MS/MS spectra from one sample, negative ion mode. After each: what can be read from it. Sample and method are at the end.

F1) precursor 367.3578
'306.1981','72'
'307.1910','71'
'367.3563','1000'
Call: Composition C24H47O2-; not identified further. This scan alone may not settle the call. tR 10.3 min.

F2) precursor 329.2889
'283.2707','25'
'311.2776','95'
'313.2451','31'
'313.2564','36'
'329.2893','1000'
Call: Ion formula probably C20H41OS-. This scan alone may not settle the call. Confidence 0.70. tR 10.4 min.
Fragment ions: 311.2776 C20H39S- | 313.2564 C19H37OS- | 329.2893 C20H41OS- precursor

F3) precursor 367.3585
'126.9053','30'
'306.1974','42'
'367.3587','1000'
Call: Ion formula probably C24H47O2-. tR 10.4 min.

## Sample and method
Sample origin: Asparagopsis taxiformis
Acquired on: Bruker timsTOF
Study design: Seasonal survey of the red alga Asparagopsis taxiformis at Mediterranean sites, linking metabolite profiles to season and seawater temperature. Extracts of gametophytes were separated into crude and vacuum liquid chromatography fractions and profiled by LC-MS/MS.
Sample metadata: material: gametophyte thalli; sampling year: 2021; time: Summer; fractiontype: I'; sample source: sample
Title: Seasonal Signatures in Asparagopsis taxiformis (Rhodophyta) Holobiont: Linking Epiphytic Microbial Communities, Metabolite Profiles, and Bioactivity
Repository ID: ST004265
